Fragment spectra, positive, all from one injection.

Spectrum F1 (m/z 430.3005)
* 81.0706 [490] C6H9+
* 95.0860 [394]
* 109.1015 [474] C8H13+
* 121.1016 [364]
* 135.1172 [334]
* 149.0962 [10000] C10H13O+
* 150.0996 [4792]
* 151.0755 [553] C9H11O2+
* 152.0787 [334]
* 189.1274 [313]
* 371.2947 [2073]
* 430.3005 [6963] C19H44NO9+ (precursor)
Annotation: Tentative composition C19H44NO9+. The call may need more than this one scan. tR 391 s.
Chance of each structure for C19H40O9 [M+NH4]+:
CCCOCCOCCOCCOCCOCCOCCOCCOCCO, p=0.29
CC(C)OCCOCCOCCOCCOCCOCCOCCOCCO, p=0.04
none of these, p=0.67

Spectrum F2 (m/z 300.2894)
* 81.0706 [1431] C6H9+
* 83.0862 [1306] C6H11+
* 85.1017 [1076] C6H13+
* 93.0303 [482]
* 95.0862 [1979] C7H11+
* 97.1017 [970] C7H13+
* 109.1018 [942] C8H13+ (C10H25NO2 lost)
* 250.1270 [504]
* 282.2785 [2098] C18H36NO+ (H2O lost)
* 283.2629 [7388] C18H35O2+ (NH3 lost)
* 300.2904 [10000] C18H38NO2+ (precursor)
Annotation: Likely Palmitoylethanolamide, CCCCCCCCCCCCCCCC(=O)NCCO or a close isomer (C18H37NO2, [M+H]+). tR 410 s.
Chance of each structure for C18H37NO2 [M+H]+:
Palmitoylethanolamide, CCCCCCCCCCCCCCCC(=O)NCCO, p=0.76
2-aminoethyl hexadecanoate, CCCCCCCCCCCCCCCC(=O)OCCN, p=0.04
none of these, p=0.20

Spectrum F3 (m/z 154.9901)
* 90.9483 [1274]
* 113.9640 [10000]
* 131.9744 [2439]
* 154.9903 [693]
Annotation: Likely inorganic or metal-containing ion. tR 398 s.

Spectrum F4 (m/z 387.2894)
* 81.0705 [653] C6H9+
* 83.0862 [482] C6H11+
* 93.0704 [539] C7H9+
* 95.0861 [826] C7H11+
* 107.0861 [527] C8H11+
* 109.1014 [612] C8H13+
* 121.1013 [493]
* 135.1168 [424] C10H15+
* 149.0964 [1379] C10H13O+
* 163.1120 [735] C11H15O+
* 165.0910 [10000] C10H13O2+
* 175.1120 [369]
* 177.0910 [1019] C11H13O2+
* 191.1061 [1106] C12H15O2+ (C13H24O lost)
* 199.1118 [712] C14H15O+ (C11H24O2 lost)
* 203.1068 [1224] C13H15O2+ (C12H24O lost)
* 205.1224 [1681] C13H17O2+ (C12H22O lost)
* 217.1228 [498] C14H17O2+ (C11H22O lost)
* 231.1380 [718] C15H19O2+ (C10H20O lost)
* 343.2630 [1292] C23H35O2+ (C2H4O lost)
* 353.2477 [459] C24H33O2+ (CH6O lost)
* 371.2573 [2097]
Annotation: The ion is C25H39O3+. A better scan would help confirm this. tR 411 s.

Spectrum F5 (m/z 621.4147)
* 81.0705 [629] C6H9+
* 95.0861 [1270] C7H11+
* 107.0860 [674] C8H11+
* 109.1016 [1069] C8H13+
* 121.1013 [651]
* 133.1015 [518] C10H13+
* 135.1170 [609] C10H15+
* 145.0284 [421] C9H5O2+
* 147.1171 [659] C11H15+
* 149.1325 [1119] C11H17+
* 159.1169 [430] C12H15+
* 161.1325 [645] C12H17+
* 163.0390 [10000] C9H7O3+
* 175.1484 [449] C13H19+
* 177.1639 [1254] C13H21+
* 181.0495 [3958] C9H9O4+
* 189.1639 [496] C14H21+
* 201.1639 [524] C15H21+
* 203.1794 [859] C15H23+
* 217.1954 [581] C16H25+
* 411.3618 [439] C29H47O+
* 423.3624 [916] C30H47O+ (C9H10O5 lost)
Annotation: Likely formula C39H56O6 ([M+H]+, ion C39H57O6+). Likely class: Prenol lipids. tR 416 s.

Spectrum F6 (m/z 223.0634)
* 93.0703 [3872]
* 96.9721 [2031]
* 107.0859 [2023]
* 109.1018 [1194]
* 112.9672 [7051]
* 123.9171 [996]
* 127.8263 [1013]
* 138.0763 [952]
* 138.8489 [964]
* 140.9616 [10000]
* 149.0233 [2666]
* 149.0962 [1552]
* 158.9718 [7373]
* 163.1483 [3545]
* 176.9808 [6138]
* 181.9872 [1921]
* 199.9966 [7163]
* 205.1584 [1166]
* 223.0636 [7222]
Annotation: Low-mass fragments fit 107.0859 C8H11+, 93.0703 C7H9+. No formula scored well. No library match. tR 395 s.

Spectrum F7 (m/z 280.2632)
* 81.0705 [6909] C6H9+ (C12H25NO lost)
* 83.0862 [3516] C6H11+ (C12H23NO lost)
* 93.0706 [1654] C7H9+ (C11H25NO lost)
* 95.0861 [7759] C7H11+ (C11H23NO lost)
* 97.1016 [3079] C7H13+ (C11H21NO lost)
* 100.0761 [1567] C5H10NO+ (C13H24 lost)
* 107.0859 [1899] C8H11+ (C10H23NO lost)
* 109.1016 [5654] C8H13+ (C10H21NO lost)
* 121.1014 [2666]
* 123.1169 [2576] C9H15+ (C9H19NO lost)
* 133.1012 [2910] C10H13+ (C8H21NO lost)
* 135.1169 [1847] C10H15+ (C8H19NO lost)
* 147.1171 [2433] C11H15+ (C7H19NO lost)
* 149.1328 [1897] C11H17+ (C7H17NO lost)
* 151.1484 [1771] C11H19+ (C7H15NO lost)
* 161.1326 [1587]
* 163.1483 [1686] C12H19+ (C6H15NO lost)
* 175.1480 [1833]
* 179.1796 [1481] C13H23+ (C5H11NO lost)
* 245.2264 [7305] C18H29+ (H2O + NH3 lost)
* 263.2368 [10000] C18H31O+ (NH3 lost)
* 280.2635 [7964] C18H34NO+ (precursor)
Annotation: Tentatively the lipid FA 18:2 amide (C18H33NO, [M+H]+). tR 414 s.

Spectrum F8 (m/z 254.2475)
* 81.0705 [2383] C6H9+ (C10H23NO lost)
* 83.0862 [4614] C6H11+ (C10H21NO lost)
* 93.0704 [977] C7H9+ (C9H23NO lost)
* 95.0860 [2363] C7H11+ (C9H21NO lost)
* 97.0653 [1407] C6H9O+ (C10H23N lost)
* 97.1017 [4060] C7H13+ (C9H19NO lost)
* 100.0762 [1449] C5H10NO+ (C11H22 lost)
* 107.0859 [1339] C8H11+ (C8H21NO lost)
* 109.1015 [1619] C8H13+ (C8H19NO lost)
* 111.0808 [1367] C7H11O+ (C9H21N lost)
* 111.1172 [1154] C8H15+ (C8H17NO lost)
* 114.0917 [1694] C6H12NO+ (C10H20 lost)
* 121.1015 [2069]
* 123.1171 [1139] C9H15+ (C7H17NO lost)
* 125.0963 [1028] C8H13O+ (C8H19N lost)
* 128.1073 [1024] C7H14NO+ (C9H18 lost)
* 135.1170 [2766] C10H15+ (C6H17NO lost)
* 149.1326 [2158]
* 163.1481 [1271]
* 219.2108 [4336] C16H27+ (H2O + NH3 lost)
* 237.2215 [3442] C16H29O+ (NH3 lost)
* 254.2478 [10000] C16H32NO+ (precursor)
Annotation: Likely formula C16H31NO ([M+H]+, ion C16H32NO+). Likely class: Fatty Acyls. tR 402 s.

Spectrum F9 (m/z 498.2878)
* 123.1169 [361]
* 126.0221 [1236] C2H8NO3S+
* 165.0911 [10000] C10H13O2+
* 221.1901 [370]
* 346.2043 [1682] C17H32NO4S+ (C9H12O2 lost)
Annotation: Likely formula C26H43NO6S ([M+H]+, ion C26H44NO6S+). Likely class: Prenol lipids. tR 406 s.
Chance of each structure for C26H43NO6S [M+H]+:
Cc1c(C)c2c(c(C)c1O)CCC(C)(CCCC(C)CCCC(C)C(=O)NCCS(=O)(=O)O)O2 (in silico), p=0.16
none of these, p=0.84

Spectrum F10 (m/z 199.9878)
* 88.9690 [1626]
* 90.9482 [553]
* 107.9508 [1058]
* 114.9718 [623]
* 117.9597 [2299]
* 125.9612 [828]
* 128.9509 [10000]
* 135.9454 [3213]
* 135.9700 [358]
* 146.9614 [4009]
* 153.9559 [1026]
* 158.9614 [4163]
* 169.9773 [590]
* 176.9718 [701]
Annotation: Likely inorganic or metal-containing ion. tR 388 s.

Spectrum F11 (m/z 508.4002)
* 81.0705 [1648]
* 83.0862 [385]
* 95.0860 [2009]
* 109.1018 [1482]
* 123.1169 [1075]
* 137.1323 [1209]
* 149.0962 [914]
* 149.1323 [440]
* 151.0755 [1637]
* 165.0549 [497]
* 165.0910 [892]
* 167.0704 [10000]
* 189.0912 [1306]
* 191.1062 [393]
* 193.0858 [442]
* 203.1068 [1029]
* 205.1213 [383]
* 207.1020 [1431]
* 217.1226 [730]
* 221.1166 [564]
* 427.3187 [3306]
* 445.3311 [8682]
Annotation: Low-mass fragments fit 151.0755 C9H11O2+, 149.0962 C10H13O+, 137.1323 C10H17+, 123.1169 C9H15+, 109.1018 C8H13+, 95.0860 C7H11+. No formula scored well. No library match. tR 411 s.

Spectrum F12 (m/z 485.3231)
* 187.0367 [7979] C9H8NaO3+
* 321.2764 [10000] C19H38NaO2+ (C9H8O3 lost)
* 322.2788 [337]
* 444.1967 [1471]
* 462.2077 [728]
* 485.3235 [7446] C28H46NaO5+ (precursor)
Annotation: Tentative composition C28H46NaO5+. tR 409 s.

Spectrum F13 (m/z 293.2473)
* 81.0705 [8428] C6H9+
* 93.0707 [1243] C7H9+
* 95.0861 [10000] C7H11+ (C12H22O2 lost)
* 107.0860 [1393] C8H11+ (C11H22O2 lost)
* 109.1016 [4399] C8H13+ (C11H20O2 lost)
* 121.1015 [1418]
* 123.1171 [2549] C9H15+ (C10H18O2 lost)
* 131.0861 [1071] C10H11+ (C9H22O2 lost)
* 133.1016 [928] C10H13+ (C9H20O2 lost)
* 135.1174 [1006] C10H15+ (C9H18O2 lost)
* 137.1326 [1442] C10H17+ (C9H16O2 lost)
* 149.0970 [781] C10H13O+ (C9H20O lost)
* 149.1331 [1232] C11H17+ (C8H16O2 lost)
* 151.1485 [848] C11H19+ (C8H14O2 lost)
* 159.1176 [923] C12H15+ (C7H18O2 lost)
* 163.1488 [770] C12H19+ (C7H14O2 lost)
* 173.1322 [1255]
* 177.1278 [926] C12H17O+ (C7H16O lost)
* 187.1491 [782]
* 243.2105 [1670] C18H27+ (CH6O2 lost)
* 261.2206 [1542]
* 293.2482 [3403] C19H33O2+ (precursor)
Annotation: Tentatively the lipid FA 18:3 methyl ester (C19H32O2, [M+H]+). tR 418 s.

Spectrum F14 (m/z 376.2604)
* 95.0857 [281]
* 109.1016 [353] C8H13+
* 122.0725 [245]
* 135.0802 [269]
* 150.0677 [1918] C9H10O2+•
* 151.0754 [7559] C9H11O2+
* 152.0836 [878] C9H12O2+•
* 164.0834 [447]
* 173.0963 [688] C12H13O+
* 175.1111 [246]
* 177.0905 [370] C11H13O2+ (C10H21N3O lost)
* 187.1125 [1401] C13H15O+ (C8H19N3O2 lost)
* 189.0911 [1022] C12H13O2+ (C9H21N3O lost)
* 191.1070 [2167] C12H15O2+ (C9H19N3O lost)
* 202.1338 [317] C12H16N3+ (C9H18O3 lost)
* 215.1425 [228]
* 330.2555 [1357]
* 358.2502 [2100] C21H32N3O2+ (H2O lost)
* 376.2607 [10000] C21H34N3O3+ (precursor)
Annotation: Likely formula C21H33N3O3 ([M+H]+, ion C21H34N3O3+). tR 397 s.

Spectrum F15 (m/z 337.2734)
* 79.0548 [728] C6H7+
* 81.0705 [2922] C6H9+
* 83.0862 [1121] C6H11+
* 91.0548 [598] C7H7+
* 93.0705 [763] C7H9+
* 95.0861 [3618] C7H11+
* 97.0655 [431] C6H9O+
* 97.1017 [1168] C7H13+
* 105.0703 [420] C8H9+
* 107.0860 [878] C8H11+
* 109.1016 [1925] C8H13+
* 119.0858 [367] C9H11+
* 121.1015 [708]
* 123.1172 [981] C9H15+
* 133.1014 [709] C10H13+
* 135.1169 [470] C10H15+
* 137.1329 [473] C10H17+
* 161.1318 [441] C12H17+ (C9H20O3 lost)
* 175.1485 [510] C13H19+ (C8H18O3 lost)
* 245.2275 [378] C18H29+ (C3H8O3 lost)
* 263.2378 [738] C18H31O+ (C3H6O2 lost)
* 337.2744 [10000] C21H37O3+ (precursor)
Annotation: Tentatively the lipid MG 18:2 (C21H38O4, [M+H-H2O]+). tR 417 s.

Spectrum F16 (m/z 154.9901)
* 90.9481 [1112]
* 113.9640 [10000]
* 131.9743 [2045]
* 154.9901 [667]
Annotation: Probably not a sample metabolite as such: iron adduct ion, FeC4H7N2O+. tR 422 s.

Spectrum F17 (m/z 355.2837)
* 79.0549 [1624] C6H7+
* 81.0705 [9824] C6H9+
* 83.0862 [2688] C6H11+
* 93.0704 [2642] C7H9+
* 95.0861 [10000] C7H11+
* 97.1018 [2472] C7H13+
* 107.0859 [2098] C8H11+
* 109.1015 [5757] C8H13+
* 119.0859 [2019] C9H11+
* 121.1014 [4263]
* 123.1170 [3560] C9H15+
* 133.1014 [3015] C10H13+
* 135.1170 [2529] C10H15+
* 147.1168 [2637] C11H15+
* 149.1326 [3193] C11H17+
* 161.1325 [3306] C12H17+ (C9H22O4 lost)
* 163.1481 [2700] C12H19+ (C9H20O4 lost)
* 175.1483 [2778] C13H19+ (C8H20O4 lost)
* 245.2265 [9668] C18H29+ (C3H10O4 lost)
* 263.2369 [9033] C18H31O+ (C3H8O3 lost)
* 337.2737 [8252] C21H37O3+ (H2O lost)
* 355.2827 [9961] C21H39O4+ (precursor)
Annotation: Likely formula C21H38O4 ([M+H]+, ion C21H39O4+). tR 417 s.

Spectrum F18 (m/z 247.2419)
* 79.0549 [778] C6H7+ (C12H24 lost)
* 81.0705 [1880] C6H9+ (C12H22 lost)
* 83.0861 [620] C6H11+ (C12H20 lost)
* 93.0703 [2197] C7H9+ (C11H22 lost)
* 95.0861 [2561] C7H11+ (C11H20 lost)
* 97.1015 [292] C7H13+ (C11H18 lost)
* 107.0858 [2129] C8H11+ (C10H20 lost)
* 109.1015 [1565] C8H13+ (C10H18 lost)
* 121.1014 [3672]
* 123.1169 [649] C9H15+ (C9H16 lost)
* 124.0871 [5122]
* 135.1169 [3367] C10H15+ (C8H16 lost)
* 137.1326 [330] C10H17+ (C8H14 lost)
* 148.0869 [341]
* 149.1324 [2988] C11H17+ (C7H14 lost)
* 151.1481 [449] C11H19+ (C7H12 lost)
* 163.1481 [1724] C12H19+ (C6H12 lost)
* 165.1641 [263] C12H21+ (C6H10 lost)
* 177.1639 [1215] C13H21+ (C5H10 lost)
* 191.1795 [898] C14H23+ (C4H8 lost)
* 205.1950 [266] C15H25+ (C3H6 lost)
* 247.2420 [10000] C18H31+ (precursor)
Annotation: The ion is C18H31+. tR 401 s.

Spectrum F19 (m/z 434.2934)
* 76.0223 [649] C2H6NS+
* 81.0705 [456] C6H9+
* 87.0270 [462] C4H7S+
* 89.0061 [1724] C3H5OS+
* 95.0860 [763] C7H11+
* 107.0165 [1243] C3H7O2S+
* 114.0378 [793] C5H8NS+
* 120.0117 [4758] C3H6NO2S+
* 122.0273 [3896] C3H8NO2S+
* 132.0480 [1249] C5H10NOS+
* 133.0319 [995] C5H9O2S+
* 160.0429 [1956] C6H10NO2S+
* 161.0270 [925] C6H9O3S+
* 178.0535 [1531] C6H12NO3S+
* 179.0373 [10000] C6H11O4S+
* 196.0638 [6943] C6H14NO4S+
* 256.2634 [1069] C16H34NO+ (C6H10O4S lost)
* 280.2637 [614] C18H34NO+ (C4H10O4S lost)
* 313.2737 [1642] C19H37O3+ (C3H7NO2S lost)
* 326.2690 [3401] C19H36NO3+ (C3H8O2S lost)
* 358.2411 [5801] C19H36NO3S+ (C3H8O2 lost)
* 434.2953 [560] C22H44NO5S+ (precursor)
Annotation: Tentatively CCCCCCCCCCCCCCCC(=O)NC(CSCC(O)CO)C(=O)O or a related isomer (C22H43NO5S, [M+H]+). Likely class: Carboxylic acids and derivatives. tR 391 s.
Chance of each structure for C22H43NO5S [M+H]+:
CCCCCCCCCCCCCCCC(=O)NC(CSCC(O)CO)C(=O)O, p=0.50
CCCCCCCCCCCCCCCC(=O)NC(CSC(CO)CO)C(=O)O, p=0.09
none of these, p=0.41

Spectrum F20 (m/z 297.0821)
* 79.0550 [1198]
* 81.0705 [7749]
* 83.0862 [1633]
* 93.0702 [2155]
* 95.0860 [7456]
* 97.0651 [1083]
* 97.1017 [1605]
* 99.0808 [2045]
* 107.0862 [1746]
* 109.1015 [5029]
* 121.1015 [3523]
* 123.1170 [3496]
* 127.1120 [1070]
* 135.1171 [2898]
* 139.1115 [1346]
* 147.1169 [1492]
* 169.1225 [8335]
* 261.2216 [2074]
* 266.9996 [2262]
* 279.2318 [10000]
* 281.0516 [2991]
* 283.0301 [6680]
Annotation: Likely metal adduct ion. A better scan would help confirm this. tR 396 s.

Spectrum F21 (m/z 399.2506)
* 81.0708 [905] C6H9+
* 83.0861 [1997] C6H11+
* 91.0584 [522]
* 95.0863 [1072] C7H11+
* 98.9849 [1270] H4O4P+
* 101.0964 [2268] C6H13O+ (*CCOCCCC)
* 107.0863 [651] C8H11+
* 109.1019 [1042] C8H13+
* 123.1175 [608] C9H15+
* 135.1172 [849] C10H15+
* 143.0110 [1349] C2H8O5P+
* 145.1012 [457] C11H13+
* 147.1169 [730] C11H15+
* 161.1329 [771] C12H17+
* 175.1117 [3284] C12H15O+
* 199.0731 [10000] C6H16O5P+
* 201.1633 [514] C15H21+ (C3H19O7P lost)
* 255.2107 [486]
* 299.1624 [4092] C12H28O6P+ (*OP(=O)(OCCOCCCC)OCCOCCCC)
* 360.0299 [1364]
* 381.3540 [797]
* 399.2531 [1559] C18H40O7P+ (precursor)
Annotation: [M+H]+ of C18H39O7P, probably Tri(butoxyethyl)phosphate, CCCCOCCOP(=O)(OCCOCCCC)OCCOCCCC. Likely class: Organic phosphoric acids and derivatives. tR 382 s.
Chance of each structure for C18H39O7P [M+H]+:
Tri(butoxyethyl)phosphate, CCCCOCCOP(=O)(OCCOCCCC)OCCOCCCC, p=0.85
none of these, p=0.15

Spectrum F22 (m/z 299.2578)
* 81.0705 [10000] C6H9+
* 83.0861 [6904] C6H11+
* 95.0860 [5874] C7H11+
* 97.1016 [7593] C7H13+
* 107.0859 [3320] C8H11+ (C10H24O3 lost)
* 109.1015 [4551] C8H13+ (C10H22O3 lost)
* 111.1171 [3757] C8H15+ (C10H20O3 lost)
* 119.0858 [1798] C9H11+ (C9H24O3 lost)
* 121.1014 [1901]
* 123.1170 [5757] C9H15+ (C9H20O3 lost)
* 133.1013 [2764] C10H13+ (C8H22O3 lost)
* 135.1169 [1530] C10H15+ (C8H20O3 lost)
* 141.1274 [8726] C9H17O+ (C9H18O2 lost)
* 147.1169 [2213] C11H15+ (C7H20O3 lost)
* 149.1325 [1499] C11H17+ (C7H18O3 lost)
* 161.1325 [2094] C12H17+ (C6H18O3 lost)
* 175.1482 [1592]
* 245.2264 [5239] C18H29+ (3 H2O lost)
* 253.2526 [2556] C17H33O+ (CH2O2 lost)
* 263.2369 [4331] C18H31O+ (2 H2O lost)
* 281.2475 [2141] C18H33O2+ (H2O lost)
* 299.2580 [6055] C18H35O3+ (precursor)
Annotation: Likely formula C18H34O3 ([M+H]+, ion C18H35O3+). tR 413 s.
Chance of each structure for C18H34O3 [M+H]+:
FA 18:1+1O, CCCCCCCCC1OC1CCCCCCCC(=O)O, p=0.26
10-Oxooctadecanoic acid, CCCCCCCCC(=O)CCCCCCCCC(=O)O, p=0.05
12-Oxooctadecanoic acid, CCCCCCC(=O)CCCCCCCCCCC(=O)O, p=0.04
none of these, p=0.65

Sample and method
Organism: Mus musculus
Mass spectrometer: Q Exactive
Preparation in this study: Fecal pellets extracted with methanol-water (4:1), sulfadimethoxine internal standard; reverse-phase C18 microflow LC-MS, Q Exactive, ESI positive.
Diet phase: returned to normal diet
Treatment: iron-deficient diet
Health: healthy
Method: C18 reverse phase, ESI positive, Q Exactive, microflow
Material: feces
Time: day 26
Extract: methanol-water (4:1)
Study: 09182020 Mouse diet study microflow
MassIVE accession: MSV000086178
